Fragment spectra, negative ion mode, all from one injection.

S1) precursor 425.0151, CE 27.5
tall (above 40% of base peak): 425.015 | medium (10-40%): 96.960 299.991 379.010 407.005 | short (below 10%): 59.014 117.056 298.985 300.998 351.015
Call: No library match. Formula candidates: C12H13N2O13S- (84% of fragment height). Precursor loses H2O to 407.005, CH2O2 to 379.010, C2H2O3 to 351.015. Low-mass fragments fit 117.056 C5H9O3-, 59.014 C2H3O2-.

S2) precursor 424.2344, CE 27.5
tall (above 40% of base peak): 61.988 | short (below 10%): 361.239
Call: Ion formula probably C22H34NO7-.

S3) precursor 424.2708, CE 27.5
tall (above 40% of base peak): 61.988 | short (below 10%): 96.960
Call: Ion formula probably C23H38NO6-.

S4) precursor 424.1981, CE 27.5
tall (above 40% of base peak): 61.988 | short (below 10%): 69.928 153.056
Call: Ion formula probably C21H30NO8-.

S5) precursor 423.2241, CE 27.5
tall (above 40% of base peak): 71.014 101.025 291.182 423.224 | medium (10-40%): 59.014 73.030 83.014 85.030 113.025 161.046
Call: [M-H]- of C19H36O10; a weak lead is CCCCCCCCOC1OC(COC2OCC(O)C(O)C2O)C(O)C(O)C1O or something close to it. Likely class: Fatty Acyls.
Peak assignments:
- 59.014 C2H3O2-
- 71.014 C3H3O2-
- 73.030 C3H5O2-
- 83.014 C4H3O2-
- 85.030 C4H5O2-
- 101.025 C4H5O3-
- 113.025 C5H5O3-
- 161.046 C6H9O5-
- 291.182 C14H27O6- (loss of C5H8O4)
- 423.224 precursor

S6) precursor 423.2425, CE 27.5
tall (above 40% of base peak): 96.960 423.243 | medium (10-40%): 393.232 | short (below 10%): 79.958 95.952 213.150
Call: Likely formula C20H40O7S ([M-H]-, ion C20H39O7S-).
Peak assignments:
- 96.960 HO4S-
- 393.232 C19H37O6S- (loss of CH2O)
- 423.243 precursor

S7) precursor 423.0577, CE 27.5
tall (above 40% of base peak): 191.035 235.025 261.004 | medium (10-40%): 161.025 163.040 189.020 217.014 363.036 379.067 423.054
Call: Ion formula probably C18H15O12-.
Peak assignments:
- 161.025 C9H5O3-
- 163.040 C9H7O3-
- 191.035 C10H7O4-
- 235.025 C11H7O6- (loss of C7H8O6)
- 363.036 C16H11O10- (loss of C2H4O2)
- 379.067 C17H15O10- (loss of CO2)
- 423.054 precursor

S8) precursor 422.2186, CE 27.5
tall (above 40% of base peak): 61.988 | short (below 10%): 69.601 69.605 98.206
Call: Ion formula probably C22H32NO7-.

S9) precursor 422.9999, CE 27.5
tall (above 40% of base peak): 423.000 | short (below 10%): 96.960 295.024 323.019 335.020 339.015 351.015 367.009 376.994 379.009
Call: Ion formula probably C20H7O11-.

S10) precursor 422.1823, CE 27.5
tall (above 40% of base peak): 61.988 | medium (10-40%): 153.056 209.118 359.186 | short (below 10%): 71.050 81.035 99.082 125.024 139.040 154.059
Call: Ion formula probably C21H28NO8-.
Peak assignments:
- 71.050 C4H7O-
- 125.024 C6H5O3-
- 139.040 C7H7O3-
- 153.056 C8H9O3-
- 209.118 C12H17O3-

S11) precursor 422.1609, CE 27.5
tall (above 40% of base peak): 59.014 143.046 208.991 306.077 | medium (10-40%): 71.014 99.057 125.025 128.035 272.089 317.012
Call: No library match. No confident formula. Low-mass fragments fit 143.046 C5H7N2O3-, 128.035 C5H6NO3-, 125.025 C6H5O3-, 99.057 C4H7N2O-, 71.014 C3H3O2-, 59.014 C2H3O2-.

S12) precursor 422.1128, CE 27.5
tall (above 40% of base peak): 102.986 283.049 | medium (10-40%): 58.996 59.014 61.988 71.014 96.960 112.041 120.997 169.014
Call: Likely metal adduct ion.

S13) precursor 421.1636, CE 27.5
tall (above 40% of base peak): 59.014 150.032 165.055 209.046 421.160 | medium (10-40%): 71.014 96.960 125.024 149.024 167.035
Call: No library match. No confident formula. Low-mass fragments fit 149.024 C8H5O3-, 125.024 C6H5O3-, 71.014 C3H3O2-, 59.014 C2H3O2-.

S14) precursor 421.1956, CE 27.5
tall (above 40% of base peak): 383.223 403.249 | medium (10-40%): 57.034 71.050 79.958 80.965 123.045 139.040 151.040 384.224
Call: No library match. No confident formula. Low-mass fragments fit 139.040 C7H7O3-, 123.045 C7H7O2-, 71.050 C4H7O-, 57.034 C3H5O-.

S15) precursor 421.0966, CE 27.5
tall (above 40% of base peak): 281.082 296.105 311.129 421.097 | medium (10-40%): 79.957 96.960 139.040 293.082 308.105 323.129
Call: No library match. Formula candidates: C20H21O8S- (82% of fragment height). The first would be C20H22O8S as [M-H]-. Under C20H21O8S-: main product ions: 323.129 C20H19O4-, 311.129 C19H19O4-, 293.082 C18H13O4-, 281.082 C17H13O4-, 139.040 C7H7O3-, 96.960 HO4S-.

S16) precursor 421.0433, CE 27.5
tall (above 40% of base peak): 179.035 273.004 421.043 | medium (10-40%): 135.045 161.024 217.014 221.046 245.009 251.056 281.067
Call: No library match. No confident formula.

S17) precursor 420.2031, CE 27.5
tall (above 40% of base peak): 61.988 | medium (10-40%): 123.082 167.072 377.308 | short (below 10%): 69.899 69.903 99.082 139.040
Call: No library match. Formula candidates: C22H30NO7- (68% of fragment height). Under C22H30NO7-: fragments: 167.072 C9H11O3-, 123.082 C8H11O-.

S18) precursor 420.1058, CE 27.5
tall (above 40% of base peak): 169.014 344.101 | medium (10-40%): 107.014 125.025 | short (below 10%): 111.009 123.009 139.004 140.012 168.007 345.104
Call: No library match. No confident formula. Low-mass fragments fit 125.025 C6H5O3-, 111.009 C5H3O3-.

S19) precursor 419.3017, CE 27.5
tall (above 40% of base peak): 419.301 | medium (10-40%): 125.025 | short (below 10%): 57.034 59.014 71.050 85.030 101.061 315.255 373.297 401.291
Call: Ion formula probably C22H43O7-.
Peak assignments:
- 57.034 C3H5O-
- 59.014 C2H3O2-
- 71.050 C4H7O-
- 85.030 C4H5O2-
- 101.061 C5H9O2-
- 125.025 C6H5O3-
- 315.255 C18H35O4- (loss of C4H8O3)
- 373.297 C21H41O5- (loss of CH2O2)
- 401.291 C22H41O6- (loss of H2O)
- 419.301 precursor

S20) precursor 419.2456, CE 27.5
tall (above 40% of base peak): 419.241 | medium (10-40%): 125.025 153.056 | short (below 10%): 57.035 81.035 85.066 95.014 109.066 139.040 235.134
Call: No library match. No confident formula. Low-mass fragments fit 153.056 C8H9O3-, 139.040 C7H7O3-, 125.025 C6H5O3-, 109.066 C7H9O-, 95.014 C5H3O2-, 85.066 C5H9O-, 81.035 C5H5O-, 57.035 C3H5O-.

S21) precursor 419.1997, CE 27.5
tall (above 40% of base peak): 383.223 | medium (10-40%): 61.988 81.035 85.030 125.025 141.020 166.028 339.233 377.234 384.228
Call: Ion formula probably C24H32ClO4-.
Peak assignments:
- 81.035 C5H5O-
- 85.030 C4H5O2-
- 125.025 C6H5O3-
- 141.020 C6H5O4-
- 166.028 C8H6O4-•
- 339.233 C23H31O2- (loss of CHClO2)
- 383.223 C24H31O4- (loss of HCl)

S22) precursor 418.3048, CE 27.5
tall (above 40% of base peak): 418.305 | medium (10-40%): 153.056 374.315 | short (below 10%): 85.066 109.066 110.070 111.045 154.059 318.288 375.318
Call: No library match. No confident formula. Precursor loses CO2 to 374.315. Low-mass fragments fit 153.056 C8H9O3-, 111.045 C6H7O2-, 109.066 C7H9O-, 85.066 C5H9O-.

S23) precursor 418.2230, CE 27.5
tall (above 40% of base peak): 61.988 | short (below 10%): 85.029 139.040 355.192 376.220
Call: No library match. Formula candidates: C23H32NO6- (83% of fragment height).

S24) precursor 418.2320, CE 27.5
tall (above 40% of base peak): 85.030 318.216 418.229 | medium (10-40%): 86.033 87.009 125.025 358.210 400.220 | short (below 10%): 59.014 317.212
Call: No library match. No confident formula. Precursor loses C2H4O2 to 358.210. Low-mass fragments fit 125.025 C6H5O3-, 87.009 C3H3O3-, 85.030 C4H5O2-, 59.014 C2H3O2-.

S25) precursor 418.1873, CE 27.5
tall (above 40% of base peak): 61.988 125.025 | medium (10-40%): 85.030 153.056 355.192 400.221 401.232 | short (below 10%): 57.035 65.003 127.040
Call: Ion formula probably C22H28NO7-.
Peak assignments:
- 57.035 C3H5O-
- 65.003 C4HO-
- 85.030 C4H5O2-
- 125.025 C6H5O3-
- 127.040 C6H7O3-
- 153.056 C8H9O3-

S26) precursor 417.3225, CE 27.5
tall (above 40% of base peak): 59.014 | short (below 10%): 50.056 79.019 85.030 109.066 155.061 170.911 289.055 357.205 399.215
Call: Ion formula probably C23H45O6-.
Peak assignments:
- 59.014 C2H3O2-
- 79.019 C5H3O-
- 85.030 C4H5O2-
- 109.066 C7H9O-

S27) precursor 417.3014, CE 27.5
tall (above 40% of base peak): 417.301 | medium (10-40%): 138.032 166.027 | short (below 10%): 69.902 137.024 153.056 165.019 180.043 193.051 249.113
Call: Likely formula C26H42O4 ([M-H]-, ion C26H41O4-).
Peak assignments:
- 137.024 C7H5O3-
- 138.032 C7H6O3-•
- 153.056 C8H9O3-
- 165.019 C8H5O4-
- 166.027 C8H6O4-•
- 180.043 C9H8O4-•
- 193.051 C10H9O4-
- 249.113 C14H17O4- (loss of C12H24)
- 417.301 precursor

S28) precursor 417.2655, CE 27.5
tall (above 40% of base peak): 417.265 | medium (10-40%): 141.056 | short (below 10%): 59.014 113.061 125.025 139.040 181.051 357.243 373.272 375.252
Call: Ion formula probably C25H37O5-.
Peak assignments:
- 59.014 C2H3O2-
- 113.061 C6H9O2-
- 125.025 C6H5O3-
- 139.040 C7H7O3-
- 141.056 C7H9O3-
- 181.051 C9H9O4-
- 357.243 C23H33O3- (loss of C2H4O2)
- 417.265 precursor

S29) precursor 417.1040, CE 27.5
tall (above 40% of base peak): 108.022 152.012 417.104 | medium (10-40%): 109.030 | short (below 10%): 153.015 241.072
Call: [M-H]- of C17H22O12; a weak lead is O=C(O)c1cc(OC2OCC(O)C(O)C2OC2OCC(O)(CO)C2O)ccc1O or something close to it.
Peak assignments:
- 108.022 C6H4O2-•
- 109.030 C6H5O2-
- 152.012 C7H4O4-•
- 241.072 C11H13O6- (loss of C6H8O6)
- 417.104 precursor
Possible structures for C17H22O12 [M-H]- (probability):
- 0.30 O=C(O)c1cc(OC2OCC(O)C(O)C2OC2OCC(O)(CO)C2O)ccc1O
- 0.70 something else

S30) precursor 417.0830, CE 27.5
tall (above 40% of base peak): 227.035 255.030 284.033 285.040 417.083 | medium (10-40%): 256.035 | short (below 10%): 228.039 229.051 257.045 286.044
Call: Likely Juglanin, O=c1c(OC2OC(CO)C(O)C2O)c(-c2ccc(O)cc2)oc2cc(O)cc(O)c12 or a close isomer (C20H18O10, [M-H]-). Likely class: Flavonoids.
Peak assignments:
- 227.035 C13H7O4- (loss of C7H10O6)
- 229.051 C13H9O4- (loss of C7H8O6)
- 284.033 C15H8O6-•
- 285.040 C15H9O6- (loss of C5H8O4)
- 417.083 precursor
Possible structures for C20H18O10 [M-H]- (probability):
- 0.20 Juglanin, O=c1c(OC2OC(CO)C(O)C2O)c(-c2ccc(O)cc2)oc2cc(O)cc(O)c12
- 0.14 Kaempferol-3-O-arabinoside, O=c1c(OC2OCC(O)C(O)C2O)c(-c2ccc(O)cc2)oc2cc(O)cc(O)c12
- 0.66 something else

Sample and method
Source given for the study: Syzygium hancei
Mass spectrometer: Q Exactive
Study: Reference metabolome of Syzygium hancei, several tissues, redundant spectra removed
